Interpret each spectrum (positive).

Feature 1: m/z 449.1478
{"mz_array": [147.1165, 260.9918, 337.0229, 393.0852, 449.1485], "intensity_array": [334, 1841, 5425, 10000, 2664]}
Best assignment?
Ion formula probably C19H31O8P2+. A better scan would help confirm this. Observed at 168 s.
Ranked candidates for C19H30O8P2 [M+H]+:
32% CC(C)(C)c1ccc(OP2(=O)OCC3(COP(=O)(O)OC3)CO2)c(C(C)(C)C)c1
68% something else
Peaks:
m/z 449.1485 precursor
m/z 393.0852 C15H23O8P2+ loss of C4H8
m/z 337.0229 C11H15O8P2+
m/z 260.9918 C5H11O8P2+

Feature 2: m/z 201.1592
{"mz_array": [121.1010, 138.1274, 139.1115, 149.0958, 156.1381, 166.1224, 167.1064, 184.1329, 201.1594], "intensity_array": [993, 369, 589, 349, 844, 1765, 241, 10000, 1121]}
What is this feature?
Tentatively decanediamide, NC(=O)CCCCCCCCC(N)=O or a related isomer (C10H20N2O2, [M+H]+). Class: Fatty Acyls. Observed at 178 s.
Ranked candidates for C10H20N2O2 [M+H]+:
38% decanediamide, NC(=O)CCCCCCCCC(N)=O
3% 2-methylnonanediamide, CC(CCCCCCC(N)=O)C(N)=O
59% something else
Peaks:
m/z 201.1594 precursor
m/z 184.1329 C10H18NO2+ loss of NH3
m/z 166.1224 C10H16NO+ loss of H2O + NH3
m/z 156.1381 C9H18NO+ loss of CH3NO
m/z 139.1115 C9H15O+ loss of CH6N2O
m/z 121.1010 C9H13+ loss of CH8N2O2

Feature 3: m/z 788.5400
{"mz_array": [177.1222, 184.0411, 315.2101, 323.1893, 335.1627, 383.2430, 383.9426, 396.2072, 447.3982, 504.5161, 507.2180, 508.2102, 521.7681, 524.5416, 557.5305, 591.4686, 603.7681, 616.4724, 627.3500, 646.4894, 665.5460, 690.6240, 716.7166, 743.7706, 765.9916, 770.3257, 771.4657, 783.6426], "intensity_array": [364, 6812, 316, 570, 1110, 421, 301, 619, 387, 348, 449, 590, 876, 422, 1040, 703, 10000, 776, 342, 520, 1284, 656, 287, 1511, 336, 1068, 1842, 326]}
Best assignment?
Ion formula probably C42H79NO10P+. Some main peaks are unassigned, so the spectrum may be mixed. Observed at 188 s.

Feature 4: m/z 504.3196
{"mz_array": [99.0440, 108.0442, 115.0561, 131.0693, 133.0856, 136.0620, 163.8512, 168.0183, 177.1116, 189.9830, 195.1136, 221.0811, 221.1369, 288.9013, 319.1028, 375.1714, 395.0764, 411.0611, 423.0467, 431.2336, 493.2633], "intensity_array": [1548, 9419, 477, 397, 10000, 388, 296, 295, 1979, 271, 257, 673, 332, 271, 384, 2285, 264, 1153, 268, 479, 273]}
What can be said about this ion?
By mass alone: 133.0856 C6H13O3+, 108.0442 C6H6NO+, 99.0440 C5H7O2+. Observed at 191 s.

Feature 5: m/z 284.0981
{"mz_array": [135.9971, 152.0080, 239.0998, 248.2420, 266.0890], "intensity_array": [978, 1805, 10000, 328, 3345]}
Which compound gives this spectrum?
Ion C10H14N5O5+, likely [M+H]+ of C10H13N5O5; structure open. A better scan would help confirm this. Observed at 193 s.
Peaks:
m/z 266.0890 C10H12N5O4+ loss of H2O
m/z 239.0998 C9H13N5O3+•

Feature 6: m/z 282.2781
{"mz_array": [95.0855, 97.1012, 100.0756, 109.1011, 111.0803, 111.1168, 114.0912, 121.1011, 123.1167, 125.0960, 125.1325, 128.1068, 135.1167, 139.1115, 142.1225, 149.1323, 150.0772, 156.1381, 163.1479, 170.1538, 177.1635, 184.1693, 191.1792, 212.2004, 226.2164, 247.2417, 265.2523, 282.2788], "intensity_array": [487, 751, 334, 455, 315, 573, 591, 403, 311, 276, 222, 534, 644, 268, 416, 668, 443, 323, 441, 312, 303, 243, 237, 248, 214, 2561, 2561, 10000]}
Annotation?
A weak lead: FA 18:1 amide, C18H35NO, [M+H]+. Observed at 194 s.
Peaks:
m/z 282.2788 precursor
m/z 265.2523 C18H33O+ loss of NH3
m/z 247.2417 C18H31+ loss of H2O + NH3
m/z 226.2164 C14H28NO+ loss of C4H8
m/z 212.2004 C13H26NO+ loss of C5H10
m/z 184.1693 C11H22NO+ loss of C7H14
m/z 170.1538 C10H20NO+
m/z 156.1381 C9H18NO+
m/z 149.1323 C11H17+
m/z 142.1225 C8H16NO+
m/z 139.1115 C9H15O+
m/z 135.1167 C10H15+
m/z 128.1068 C7H14NO+
m/z 125.1325 C9H17+
m/z 125.0960 C8H13O+
m/z 123.1167 C9H15+
m/z 121.1011 C9H13+
m/z 114.0912 C6H12NO+
m/z 111.1168 C8H15+
m/z 111.0803 C7H11O+
m/z 109.1011 C8H13+
m/z 100.0756 C5H10NO+
m/z 97.1012 C7H13+
m/z 95.0855 C7H11+

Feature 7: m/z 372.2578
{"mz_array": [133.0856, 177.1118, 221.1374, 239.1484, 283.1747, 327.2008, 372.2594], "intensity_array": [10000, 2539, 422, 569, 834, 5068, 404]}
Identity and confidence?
Ion formula probably C16H38NO8+. Observed at 198 s.
Ranked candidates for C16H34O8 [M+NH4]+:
24% CCOCCOCCOCCOCCOCCOCCOCCO
5% CCC(O)COCCOCCOCCOCCOCCOCCO
71% something else
Peaks:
m/z 372.2594 precursor
m/z 327.2008 C14H31O8+ loss of C2H7N
m/z 283.1747 C12H27O7+ loss of C4H11NO
m/z 239.1484 C10H23O6+
m/z 177.1118 C8H17O4+
m/z 133.0856 C6H13O3+

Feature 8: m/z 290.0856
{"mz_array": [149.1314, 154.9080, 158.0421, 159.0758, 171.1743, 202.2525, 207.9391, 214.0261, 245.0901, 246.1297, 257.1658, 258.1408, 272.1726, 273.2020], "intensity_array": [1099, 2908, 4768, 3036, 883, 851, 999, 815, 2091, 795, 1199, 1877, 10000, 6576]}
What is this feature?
Reads as inorganic or metal-containing ion. A better scan would help confirm this. Observed at 202 s.

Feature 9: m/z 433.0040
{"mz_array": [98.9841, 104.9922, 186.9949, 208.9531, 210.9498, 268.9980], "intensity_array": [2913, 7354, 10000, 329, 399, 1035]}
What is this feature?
Likely salt cluster ion: C10H15O10Na6+. Observed at 205 s.

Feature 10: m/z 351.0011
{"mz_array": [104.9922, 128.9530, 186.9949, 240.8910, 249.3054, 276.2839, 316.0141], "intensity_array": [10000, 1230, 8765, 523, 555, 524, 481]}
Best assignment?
Likely salt cluster ion: C8H12O8Na5+. Observed at 206 s.

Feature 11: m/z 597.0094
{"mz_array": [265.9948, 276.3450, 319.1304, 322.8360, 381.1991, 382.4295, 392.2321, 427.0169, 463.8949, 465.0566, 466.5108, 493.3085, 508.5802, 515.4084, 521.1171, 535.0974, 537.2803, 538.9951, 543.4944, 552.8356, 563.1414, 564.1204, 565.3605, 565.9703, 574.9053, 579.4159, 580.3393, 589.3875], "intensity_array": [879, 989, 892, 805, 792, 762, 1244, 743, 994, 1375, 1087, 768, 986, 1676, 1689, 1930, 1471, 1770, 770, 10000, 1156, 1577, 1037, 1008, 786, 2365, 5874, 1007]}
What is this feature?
Likely salt cluster ion: C14H21O14Na8+. A better scan would help confirm this. Observed at 207 s.

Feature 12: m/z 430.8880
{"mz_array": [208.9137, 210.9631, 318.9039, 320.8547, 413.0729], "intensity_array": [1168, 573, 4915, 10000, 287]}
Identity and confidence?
Reads as inorganic or metal-containing ion. A better scan would help confirm this. Observed at 214 s.

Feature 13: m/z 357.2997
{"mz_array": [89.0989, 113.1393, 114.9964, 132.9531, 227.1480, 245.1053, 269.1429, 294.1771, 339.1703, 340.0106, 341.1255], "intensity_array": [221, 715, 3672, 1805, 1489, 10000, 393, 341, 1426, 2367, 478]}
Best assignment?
Ion formula probably C21H41O4+. A better scan would help confirm this. Some main peaks are unassigned, so the spectrum may be mixed. Observed at 218 s.

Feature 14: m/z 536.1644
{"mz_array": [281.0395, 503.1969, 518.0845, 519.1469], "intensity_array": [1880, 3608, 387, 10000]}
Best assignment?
Reads as siloxane background ion. A better scan would help confirm this. Observed at 223 s.

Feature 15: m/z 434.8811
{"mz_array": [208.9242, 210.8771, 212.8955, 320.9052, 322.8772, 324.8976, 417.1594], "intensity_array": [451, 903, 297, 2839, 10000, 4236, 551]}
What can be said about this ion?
Reads as inorganic or metal-containing ion. Observed at 225 s.

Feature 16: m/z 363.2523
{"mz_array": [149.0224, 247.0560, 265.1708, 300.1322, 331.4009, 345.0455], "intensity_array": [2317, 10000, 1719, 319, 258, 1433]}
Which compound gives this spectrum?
Composition C22H35O4+; not identified further. A better scan would help confirm this. Some main peaks are unassigned, so the spectrum may be mixed. Observed at 226 s.

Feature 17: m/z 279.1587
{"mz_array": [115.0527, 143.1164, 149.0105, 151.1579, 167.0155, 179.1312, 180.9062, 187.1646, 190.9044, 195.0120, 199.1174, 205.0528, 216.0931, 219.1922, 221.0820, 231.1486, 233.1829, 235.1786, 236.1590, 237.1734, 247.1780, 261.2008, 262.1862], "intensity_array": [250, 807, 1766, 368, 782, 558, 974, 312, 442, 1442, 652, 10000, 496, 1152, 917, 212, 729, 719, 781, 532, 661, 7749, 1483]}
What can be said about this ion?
Ion formula probably C16H23O4+. A better scan would help confirm this. Some main peaks are unassigned, so the spectrum may be mixed. Observed at 227 s.

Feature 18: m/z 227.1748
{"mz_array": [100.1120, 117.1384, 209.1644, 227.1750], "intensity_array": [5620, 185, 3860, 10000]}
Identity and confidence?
[M+H]+ of C12H22N2O2; best candidate, uncertain: 1,8-diazacyclotetradecane-2,7-dione, O=C1CCCCC(=O)NCCCCCCN1. Observed at 230 s.
Ranked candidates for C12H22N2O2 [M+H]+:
64% 1,8-diazacyclotetradecane-2,7-dione, O=C1CCCCC(=O)NCCCCCCN1
36% something else
Peaks:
m/z 227.1750 precursor
m/z 209.1644 C12H21N2O+ loss of H2O
m/z 100.1120 C6H14N+

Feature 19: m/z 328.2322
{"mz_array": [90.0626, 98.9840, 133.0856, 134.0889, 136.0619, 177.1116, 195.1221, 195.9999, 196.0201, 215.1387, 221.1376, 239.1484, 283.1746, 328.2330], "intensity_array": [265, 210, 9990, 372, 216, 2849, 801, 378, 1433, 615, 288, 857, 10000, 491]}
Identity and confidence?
Ion C14H34NO7+, likely [M+NH4]+ of C14H30O7; structure open. Class: Organooxygen compounds. Observed at 234 s.
Ranked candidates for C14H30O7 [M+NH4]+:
32% CCOCCOCCOCCOCCOCCOCCO
68% something else
Peaks:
m/z 328.2330 precursor
m/z 283.1746 C12H27O7+ loss of C2H7N
m/z 239.1484 C10H23O6+ loss of C4H11NO
m/z 195.1221 C8H19O5+
m/z 177.1116 C8H17O4+
m/z 133.0856 C6H13O3+

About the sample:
Organism or sample type: Mus musculus
Instrument: LTQ Orbitrap Velos
Preparation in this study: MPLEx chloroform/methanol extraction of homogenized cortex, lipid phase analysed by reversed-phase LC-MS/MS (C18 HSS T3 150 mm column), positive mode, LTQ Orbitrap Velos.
This injection: material: brain cortex; treatment: wild-type West Nile virus; extract: MPLEx chloroform/methanol, lipid phase; strain: C57BL/6J; time: 2 days; method: LC-MS/MS lipidomics, positive mode, C18 150 mm
Dataset: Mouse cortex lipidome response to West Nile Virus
Keywords: omics, lipidomics, WNV
